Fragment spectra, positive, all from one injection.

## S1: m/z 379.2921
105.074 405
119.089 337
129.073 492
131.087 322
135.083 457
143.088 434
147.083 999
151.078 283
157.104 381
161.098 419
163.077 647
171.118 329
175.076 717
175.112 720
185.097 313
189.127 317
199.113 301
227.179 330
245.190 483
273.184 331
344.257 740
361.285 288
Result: Mass differences fit H2O to 361.285, H2O + NH3 to 344.257. Small ions: 171.118 C13H15+. Observed at 305 s.

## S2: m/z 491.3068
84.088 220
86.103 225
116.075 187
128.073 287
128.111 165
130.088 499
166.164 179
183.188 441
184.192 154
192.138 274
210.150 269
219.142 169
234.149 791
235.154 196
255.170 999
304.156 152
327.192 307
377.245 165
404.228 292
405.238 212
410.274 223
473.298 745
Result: Likely formula C27H42N2O6 ([M+H]+, ion C27H43N2O6+). Estimated probability 0.74. Observed at 307 s.
Peak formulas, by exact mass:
- 192.138 = C12H18NO+
- 210.150 = C12H20NO2+
- 234.149 = C14H20NO2+
- 255.170 = C13H23N2O3+
- 304.156 = C17H22NO4+
- 327.192 = C16H27N2O5+
- 377.245 = C21H33N2O4+
- 404.228 = C22H32N2O5+•
- 405.238 = C22H33N2O5+ (loss of C5H10O)
- 473.298 = C27H41N2O5+ (loss of H2O)

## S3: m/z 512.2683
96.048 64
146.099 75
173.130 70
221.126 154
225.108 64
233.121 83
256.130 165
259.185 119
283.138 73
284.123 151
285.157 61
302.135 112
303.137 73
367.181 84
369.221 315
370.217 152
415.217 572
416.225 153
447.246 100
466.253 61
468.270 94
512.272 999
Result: Likely formula C26H39N3O6 ([M+Na]+, ion C26H39N3NaO6+). Class: Carboxylic acids and derivatives. This scan alone may not settle the call. Estimated probability 0.86. Observed at 307 s.
Peak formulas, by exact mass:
- 221.126 = C10H18N2NaO2+
- 233.121 = C17H15N+•
- 285.157 = C15H22N2NaO2+
- 447.246 = C22H36N2NaO6+ (loss of C4H3N)
- 512.272 = C26H39N3NaO6+ precursor

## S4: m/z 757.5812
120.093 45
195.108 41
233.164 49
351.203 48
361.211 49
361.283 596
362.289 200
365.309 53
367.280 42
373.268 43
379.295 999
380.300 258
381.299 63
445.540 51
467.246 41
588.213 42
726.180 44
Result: Possibly a dimer of the ion at 379.295. Candidate ion formulas, none certain: C42H82N2O7P+, score 0.22. Observed at 307 s.

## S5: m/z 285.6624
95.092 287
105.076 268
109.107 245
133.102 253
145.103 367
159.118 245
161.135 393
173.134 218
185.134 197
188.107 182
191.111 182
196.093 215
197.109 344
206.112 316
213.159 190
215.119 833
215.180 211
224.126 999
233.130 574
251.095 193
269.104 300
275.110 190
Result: Not annotated. Observed at 312 s.

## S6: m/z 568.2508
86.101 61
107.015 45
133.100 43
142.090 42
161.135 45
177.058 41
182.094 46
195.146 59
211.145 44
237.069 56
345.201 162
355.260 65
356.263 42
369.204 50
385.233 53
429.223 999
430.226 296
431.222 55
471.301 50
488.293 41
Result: Likely formula C26H43NO9S ([M+Na]+, ion C26H43NNaO9S+). Another ion of the same compound would help confirm this. Estimated probability 0.83. Observed at 313 s.
Peak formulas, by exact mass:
- 107.015 = C3H7O2S+
- 161.135 = C9H21S+
- 177.058 = C7H13O3S+
- 182.094 = C11H13NNa+
- 355.260 = C22H36NaO2+
- 356.263 = C20H38NO2S+
- 369.204 = C21H30NaO4+
- 385.233 = C22H34NaO4+
- 429.223 = C23H34NaO6+
- 431.222 = C23H36NaO4S+

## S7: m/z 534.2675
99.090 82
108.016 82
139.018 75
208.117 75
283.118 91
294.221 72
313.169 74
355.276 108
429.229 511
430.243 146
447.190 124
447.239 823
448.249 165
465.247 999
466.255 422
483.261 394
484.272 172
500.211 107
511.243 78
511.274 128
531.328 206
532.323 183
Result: Candidate ion formulas, none certain: C28H40NO9+, score 0.28. Observed at 313 s.

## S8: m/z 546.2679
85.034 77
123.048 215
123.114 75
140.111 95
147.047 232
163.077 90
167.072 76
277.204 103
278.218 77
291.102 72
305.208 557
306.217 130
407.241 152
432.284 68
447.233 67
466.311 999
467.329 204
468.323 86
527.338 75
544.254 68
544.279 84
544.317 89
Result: Composition C26H44NO9S+; not identified further. This scan alone may not settle the call. Observed at 313 s.

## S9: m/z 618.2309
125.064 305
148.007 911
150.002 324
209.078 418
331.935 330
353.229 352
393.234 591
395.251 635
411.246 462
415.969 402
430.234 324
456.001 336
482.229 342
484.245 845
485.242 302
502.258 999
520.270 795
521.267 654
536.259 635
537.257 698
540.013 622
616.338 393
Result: Likely formula C26H45NO10S2 ([M+Na]+, ion C26H45NNaO10S2+). Class: Steroids and steroid derivatives. This scan alone may not settle the call. Estimated probability 0.88. Observed at 315 s.
Peak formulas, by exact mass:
- 148.007 = C4H6NO3S+
- 209.078 = C9H14NaO4+
- 482.229 = C21H40NO7S2+
- 520.270 = C26H43NNaO6S+ (loss of H2O4S)
- 537.257 = C25H45O8S2+ (loss of CNNaO2)

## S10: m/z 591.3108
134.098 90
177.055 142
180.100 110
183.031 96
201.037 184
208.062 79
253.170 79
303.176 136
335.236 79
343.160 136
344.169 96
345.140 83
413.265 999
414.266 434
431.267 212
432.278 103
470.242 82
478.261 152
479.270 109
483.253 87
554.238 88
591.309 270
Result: Small ions: 134.098 C9H12N+. Observed at 315 s.

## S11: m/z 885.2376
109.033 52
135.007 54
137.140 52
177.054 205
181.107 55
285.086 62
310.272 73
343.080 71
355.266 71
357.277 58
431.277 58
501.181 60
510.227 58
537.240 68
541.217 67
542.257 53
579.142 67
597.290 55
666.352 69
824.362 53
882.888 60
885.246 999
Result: Likely COc1cc(C=CC(=O)OCC2OC(COC(C)=O)(OC3OC(COC(C)=O)C(OC(C)=O)C(O)C3OC(C)=O)C(OC(=O)C=Cc3ccc(O)c(OC)c3)C2O)ccc1O or a close isomer (C40H46O21, [M+Na]+). Class: Carboxylic acids and derivatives. This scan alone may not settle the call. Estimated probability 0.90. Observed at 319 s.
Chance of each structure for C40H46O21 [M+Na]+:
- COc1cc(C=CC(=O)OCC2OC(COC(C)=O)(OC3OC(COC(C)=O)C(OC(C)=O)C(O)C3OC(C)=O)C(OC(=O)C=Cc3ccc(O)c(OC)c3)C2O)ccc1O 16%
- COc1cc(C=CC(=O)OCC2OC(COC(C)=O)(OC3OC(COC(C)=O)C(O)C(OC(C)=O)C3OC(C)=O)C(OC(=O)C=Cc3ccc(O)c(OC)c3)C2O)ccc1O 9%
- COc1cc(C=CC(=O)OCC2OC(COC(C)=O)(OC3OC(COC(C)=O)C(OC(C)=O)C(OC(C)=O)C3O)C(OC(=O)C=Cc3ccc(O)c(OC)c3)C2O)ccc1O 5%
- COc1cc(C=CC(=O)OCC2OC(CO)(OC3OC(COC(C)=O)C(OC(C)=O)C(O)C3OC(C)=O)C(OC(=O)C=Cc3ccc(OC(C)=O)c(OC)c3)C2O)ccc1O (in silico) 4%
- none of these 66%
Peak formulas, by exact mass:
- 177.054 = C10H9O3+
- 181.107 = C7H17O5+
- 355.266 = C24H35O2+
- 885.246 = C40H46NaO21+ precursor

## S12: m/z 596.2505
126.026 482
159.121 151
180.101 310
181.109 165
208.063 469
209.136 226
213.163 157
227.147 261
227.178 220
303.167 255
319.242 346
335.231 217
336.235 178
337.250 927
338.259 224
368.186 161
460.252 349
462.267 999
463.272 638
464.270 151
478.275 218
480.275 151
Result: [M+H]+ of C26H45NO10S2; a weak lead is 3-Sulfocholyltaurine, CC(CCC(=O)NCCS(=O)(=O)O)C1CCC2C3C(O)CC4CC(OS(=O)(=O)O)CCC4(C)C3CC(O)C12C or something close to it. Class: Steroids and steroid derivatives. Estimated probability 0.51. Observed at 319 s.
Chance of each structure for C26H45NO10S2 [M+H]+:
- 3-Sulfocholyltaurine, CC(CCC(=O)NCCS(=O)(=O)O)C1CCC2C3C(O)CC4CC(OS(=O)(=O)O)CCC4(C)C3CC(O)C12C 30%
- CC(CCC(=O)NCCS(=O)(=O)O)C1CCC2C3C(OS(=O)(=O)O)CC4CC(O)CCC4(C)C3CC(O)C12C 5%
- none of these 65%
Peak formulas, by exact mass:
- 159.121 = C9H19S+
- 180.101 = C10H14NO2+
- 181.109 = C7H17O5+
- 208.063 = C7H14NO4S+
- 209.136 = C13H21S+
- 213.163 = C16H21+
- 227.147 = C13H23OS+
- 319.242 = C24H31+
- 338.259 = C24H34O+•
- 460.252 = C22H38NO9+
- 463.272 = C23H43O7S+

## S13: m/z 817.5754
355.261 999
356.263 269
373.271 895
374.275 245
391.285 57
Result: Tentative composition C48H81O10+. Observed at 322 s.

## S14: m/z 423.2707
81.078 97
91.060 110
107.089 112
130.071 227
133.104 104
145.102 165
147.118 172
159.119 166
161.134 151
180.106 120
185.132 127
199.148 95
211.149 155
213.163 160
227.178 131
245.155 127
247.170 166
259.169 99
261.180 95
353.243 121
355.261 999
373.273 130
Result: Composition C24H39O6+; not identified further. Observed at 322 s.

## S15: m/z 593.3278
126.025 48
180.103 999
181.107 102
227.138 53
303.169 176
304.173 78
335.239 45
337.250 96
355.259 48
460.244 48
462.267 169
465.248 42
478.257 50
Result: Likely formula C33H44N4O6 ([M+H]+, ion C33H45N4O6+). This scan alone may not settle the call. Estimated probability 0.81. Observed at 322 s.
Chance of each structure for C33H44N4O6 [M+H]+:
- Urobilinogen, CCC1=C(C)C(Cc2[nH]c(Cc3[nH]c(CC4NC(=O)C(C)=C4CC)c(C)c3CCC(=O)O)c(CCC(=O)O)c2C)NC1=O 37%
- none of these 63%
Peak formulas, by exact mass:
- 180.103 = C10H14NO2+
- 335.239 = C24H31O+
- 337.250 = C19H33N2O3+
- 355.259 = C19H35N2O4+
- 460.244 = C24H34N3O6+
- 462.267 = C29H36NO4+
- 465.248 = C26H33N4O4+
- 478.257 = C29H36NO5+

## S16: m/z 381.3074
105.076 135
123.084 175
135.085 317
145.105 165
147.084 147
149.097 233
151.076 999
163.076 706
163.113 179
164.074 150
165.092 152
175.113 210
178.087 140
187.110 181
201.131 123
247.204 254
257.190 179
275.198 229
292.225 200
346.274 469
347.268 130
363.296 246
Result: Tentative composition C22H41N2O3+. Estimated probability 0.55. Observed at 324 s.
Peak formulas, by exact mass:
- 149.097 = C10H13O+
- 151.076 = C9H11O2+
- 163.076 = C10H11O2+
- 163.113 = C11H15O+
- 165.092 = C10H13O2+
- 175.113 = C12H15O+
- 178.087 = C10H12NO2+
- 247.204 = C17H27O+
- 346.274 = C22H36NO2+ (loss of H2O + NH3)
- 347.268 = C21H35N2O2+ (loss of CH6O)

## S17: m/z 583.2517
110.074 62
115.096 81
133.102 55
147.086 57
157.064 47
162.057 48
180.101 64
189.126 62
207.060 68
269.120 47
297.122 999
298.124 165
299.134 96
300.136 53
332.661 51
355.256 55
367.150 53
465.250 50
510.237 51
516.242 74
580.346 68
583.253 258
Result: Likely formula C33H34N4O6 ([M+H]+, ion C33H35N4O6+). Estimated probability 0.84. Observed at 325 s.
Peak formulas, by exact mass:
- 133.102 = C10H13+
- 157.064 = C11H9O+
- 180.101 = C10H14NO2+
- 299.134 = C12H19N4O5+
- 300.136 = C16H18N3O3+
- 510.237 = C31H32N3O4+ (loss of C2H3NO2)
- 516.242 = C31H34NO6+ (loss of C2HN3)
- 583.253 = C33H35N4O6+ precursor

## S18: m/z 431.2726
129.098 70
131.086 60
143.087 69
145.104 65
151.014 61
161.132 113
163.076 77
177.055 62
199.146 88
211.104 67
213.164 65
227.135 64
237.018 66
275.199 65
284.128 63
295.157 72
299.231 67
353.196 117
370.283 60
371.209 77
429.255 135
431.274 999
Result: Tentative composition C24H40NaO5+. This scan alone may not settle the call. Observed at 329 s.

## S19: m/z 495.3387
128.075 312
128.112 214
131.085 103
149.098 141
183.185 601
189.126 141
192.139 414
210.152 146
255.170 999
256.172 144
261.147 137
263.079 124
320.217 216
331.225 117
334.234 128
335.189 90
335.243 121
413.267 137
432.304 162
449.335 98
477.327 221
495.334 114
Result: Tentative composition C27H47N2O6+. Estimated probability 0.83. Observed at 332 s.
Peak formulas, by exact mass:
- 131.085 = C10H11+
- 183.185 = C11H23N2+
- 192.139 = C12H18NO+
- 255.170 = C13H23N2O3+
- 261.147 = C11H21N2O5+
- 263.079 = C13H13NO5+•
- 335.243 = C17H35O6+
- 449.335 = C26H45N2O4+ (loss of CH2O2)

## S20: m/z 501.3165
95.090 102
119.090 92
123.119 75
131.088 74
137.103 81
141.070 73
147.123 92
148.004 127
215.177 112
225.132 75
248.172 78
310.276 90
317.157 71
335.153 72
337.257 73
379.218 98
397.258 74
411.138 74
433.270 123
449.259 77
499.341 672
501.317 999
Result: Small ions: 147.123 C5H15N4O+, 141.070 C11H9+. Observed at 333 s.

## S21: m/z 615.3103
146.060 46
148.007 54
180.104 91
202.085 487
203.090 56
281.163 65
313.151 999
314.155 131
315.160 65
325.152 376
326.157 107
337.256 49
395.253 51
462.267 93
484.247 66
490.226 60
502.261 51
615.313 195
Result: [M+Na]+ of C33H44N4O6; best candidate, uncertain: Urobilinogen, CCC1=C(C)C(Cc2[nH]c(Cc3[nH]c(CC4NC(=O)C(C)=C4CC)c(C)c3CCC(=O)O)c(CCC(=O)O)c2C)NC1=O. Class: Tetrapyrroles and derivatives. Estimated probability 0.53. Observed at 335 s.
Chance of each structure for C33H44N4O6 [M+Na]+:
- Urobilinogen, CCC1=C(C)C(Cc2[nH]c(Cc3[nH]c(CC4NC(=O)C(C)=C4CC)c(C)c3CCC(=O)O)c(CCC(=O)O)c2C)NC1=O 53%
- CCC1=C(C)C(Cc2[nH]c(Cc3[nH]c(CC4NC(=O)C(CC)=C4C)c(C)c3CCC(=O)O)c(CCC(=O)O)c2C)NC1=O 16%
- none of these 31%
Peak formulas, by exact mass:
- 146.060 = C9H8NO+
- 337.256 = C16H34N4NaO2+
- 462.267 = C29H36NO4+
- 490.226 = C29H32NO6+
- 615.313 = C33H44N4NaO6+ precursor

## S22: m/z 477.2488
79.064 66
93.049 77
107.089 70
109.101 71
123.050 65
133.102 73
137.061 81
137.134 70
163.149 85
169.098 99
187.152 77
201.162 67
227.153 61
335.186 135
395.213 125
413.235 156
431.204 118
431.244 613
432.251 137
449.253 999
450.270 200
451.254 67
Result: Mass differences fit CH2O2 to 431.244, CH2O2 + H2O to 413.235. Small ions: 163.149 C12H19+, 133.102 C10H13+, 109.101 C8H13+. Candidate ion formulas, none certain: C27H33N4O4+, score 0.08. Observed at 335 s.

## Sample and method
Organism: Mus musculus
Mass spectrometer: maXis 4G
This injection: material: feces; time: time point 2; extract: methanol-water (7:3); treatment: vehicle
Title: Bile acids gavage experiment
Tags: bile acids, mice
